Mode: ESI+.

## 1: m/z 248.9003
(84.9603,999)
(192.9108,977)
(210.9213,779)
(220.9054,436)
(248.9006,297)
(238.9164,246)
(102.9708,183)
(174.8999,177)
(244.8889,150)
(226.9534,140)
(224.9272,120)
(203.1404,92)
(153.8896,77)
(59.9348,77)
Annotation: Likely inorganic or metal-containing ion. Estimated probability 0.80. It comes off at 6.3 min.

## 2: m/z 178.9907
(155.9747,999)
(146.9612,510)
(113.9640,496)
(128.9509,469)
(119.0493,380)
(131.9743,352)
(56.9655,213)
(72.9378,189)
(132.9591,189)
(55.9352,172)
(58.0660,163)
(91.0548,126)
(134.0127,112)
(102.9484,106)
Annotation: Likely inorganic or metal-containing ion. Estimated probability 0.80. It comes off at 6.4 min.

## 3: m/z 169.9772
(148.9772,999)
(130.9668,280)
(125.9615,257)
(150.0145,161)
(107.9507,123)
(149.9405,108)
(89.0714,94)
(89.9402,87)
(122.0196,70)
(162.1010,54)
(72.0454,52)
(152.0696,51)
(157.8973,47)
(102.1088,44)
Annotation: Likely inorganic or metal-containing ion. Estimated probability 0.80. It comes off at 9.5 min.

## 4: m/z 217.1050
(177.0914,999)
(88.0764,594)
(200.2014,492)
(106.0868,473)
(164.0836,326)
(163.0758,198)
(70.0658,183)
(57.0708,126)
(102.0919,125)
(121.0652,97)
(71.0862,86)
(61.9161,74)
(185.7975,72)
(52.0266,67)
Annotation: No formula scored well. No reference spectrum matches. It comes off at 10.1 min.

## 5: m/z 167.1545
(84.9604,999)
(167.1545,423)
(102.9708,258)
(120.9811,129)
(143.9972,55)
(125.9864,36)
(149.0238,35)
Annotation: Likely inorganic or metal-containing ion. This scan alone may not settle the call. Estimated probability 0.78. It comes off at 10.2 min.

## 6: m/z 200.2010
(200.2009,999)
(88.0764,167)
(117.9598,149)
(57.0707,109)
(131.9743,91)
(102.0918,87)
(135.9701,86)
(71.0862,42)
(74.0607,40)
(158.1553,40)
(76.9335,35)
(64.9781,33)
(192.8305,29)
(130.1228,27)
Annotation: Likely Dodecanamide, CCCCCCCCCCCC(N)=O or a close isomer (C12H25NO, [M+H]+). It comes off at 10.5 min.

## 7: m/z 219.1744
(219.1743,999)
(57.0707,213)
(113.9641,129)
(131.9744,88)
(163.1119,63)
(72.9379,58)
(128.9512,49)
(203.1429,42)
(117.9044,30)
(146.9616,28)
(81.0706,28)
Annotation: Ion C15H23O+, likely [M+H]+ of C15H22O; structure open. It comes off at 10.6 min.

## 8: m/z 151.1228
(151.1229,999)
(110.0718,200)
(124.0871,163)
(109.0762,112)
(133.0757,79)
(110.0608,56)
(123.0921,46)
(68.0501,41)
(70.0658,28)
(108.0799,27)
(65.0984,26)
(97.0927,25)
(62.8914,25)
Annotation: Tentative composition C9H15N2+. It comes off at 13.7 min.

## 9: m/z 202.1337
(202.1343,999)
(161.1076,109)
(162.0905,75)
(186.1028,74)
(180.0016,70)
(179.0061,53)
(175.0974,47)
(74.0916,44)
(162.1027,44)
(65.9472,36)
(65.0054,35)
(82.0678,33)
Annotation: Tentative composition C12H16N3+. It comes off at 13.8 min.

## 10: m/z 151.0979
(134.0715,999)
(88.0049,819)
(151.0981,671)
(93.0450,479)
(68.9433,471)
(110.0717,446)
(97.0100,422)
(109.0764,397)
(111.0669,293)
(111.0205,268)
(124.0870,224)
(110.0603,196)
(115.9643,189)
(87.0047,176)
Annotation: Ion formula C7H11N4+; adduct and structure open. Another ion of the same compound would help confirm this. It comes off at 13.9 min.

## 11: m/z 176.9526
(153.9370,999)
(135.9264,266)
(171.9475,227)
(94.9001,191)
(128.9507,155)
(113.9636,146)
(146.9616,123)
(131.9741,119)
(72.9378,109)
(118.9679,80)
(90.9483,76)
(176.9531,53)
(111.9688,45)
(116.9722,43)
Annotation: Likely inorganic or metal-containing ion. Estimated probability 0.80. It comes off at 14.1 min.

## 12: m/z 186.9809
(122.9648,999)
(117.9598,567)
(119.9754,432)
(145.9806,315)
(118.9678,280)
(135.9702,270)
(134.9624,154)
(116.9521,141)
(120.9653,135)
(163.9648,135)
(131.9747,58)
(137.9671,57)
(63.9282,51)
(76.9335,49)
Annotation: Likely inorganic or metal-containing ion. Estimated probability 0.80. It comes off at 14.1 min.

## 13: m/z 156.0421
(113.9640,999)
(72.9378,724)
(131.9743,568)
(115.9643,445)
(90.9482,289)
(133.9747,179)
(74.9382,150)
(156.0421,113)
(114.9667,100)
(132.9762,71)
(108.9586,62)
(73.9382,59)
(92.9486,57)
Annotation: Likely inorganic or metal-containing ion. This scan alone may not settle the call. Estimated probability 0.78. It comes off at 14.2 min.

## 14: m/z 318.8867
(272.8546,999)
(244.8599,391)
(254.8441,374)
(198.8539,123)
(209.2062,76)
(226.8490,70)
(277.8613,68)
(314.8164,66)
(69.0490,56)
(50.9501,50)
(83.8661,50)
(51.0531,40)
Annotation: Likely inorganic or metal-containing ion. Estimated probability 0.80. It comes off at 14.2 min.

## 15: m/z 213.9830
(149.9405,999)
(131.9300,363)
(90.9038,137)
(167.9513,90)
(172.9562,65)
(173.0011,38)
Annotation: Likely inorganic or metal-containing ion. Estimated probability 0.80. It comes off at 14.2 min.

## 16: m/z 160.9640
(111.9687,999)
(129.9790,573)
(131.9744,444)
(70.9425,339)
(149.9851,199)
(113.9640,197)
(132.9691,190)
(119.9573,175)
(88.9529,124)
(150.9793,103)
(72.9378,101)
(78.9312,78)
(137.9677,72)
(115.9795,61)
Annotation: Likely inorganic or metal-containing ion. Estimated probability 0.80. It comes off at 14.2 min.

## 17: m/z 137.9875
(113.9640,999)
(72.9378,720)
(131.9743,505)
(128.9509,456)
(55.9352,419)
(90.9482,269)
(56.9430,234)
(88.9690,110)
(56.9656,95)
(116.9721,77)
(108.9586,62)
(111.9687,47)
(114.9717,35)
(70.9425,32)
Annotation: Likely inorganic or metal-containing ion. Estimated probability 0.80. It comes off at 14.3 min.

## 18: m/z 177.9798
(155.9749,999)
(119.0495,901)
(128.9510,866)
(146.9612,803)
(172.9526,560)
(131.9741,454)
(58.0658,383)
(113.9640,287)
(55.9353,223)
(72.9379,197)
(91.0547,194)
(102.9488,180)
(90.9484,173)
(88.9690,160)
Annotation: Likely inorganic or metal-containing ion. Estimated probability 0.80. It comes off at 14.4 min.

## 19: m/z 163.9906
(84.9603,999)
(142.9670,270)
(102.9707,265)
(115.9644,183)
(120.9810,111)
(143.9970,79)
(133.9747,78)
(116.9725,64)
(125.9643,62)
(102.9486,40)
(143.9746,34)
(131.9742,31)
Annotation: Likely inorganic or metal-containing ion. Estimated probability 0.80. It comes off at 14.5 min.

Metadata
Source given for the study: Rattus norvegicus
Mass spectrometer: Q Exactive
Method: wash method
Project: ONR Primary - Stool and Plasma
Tags: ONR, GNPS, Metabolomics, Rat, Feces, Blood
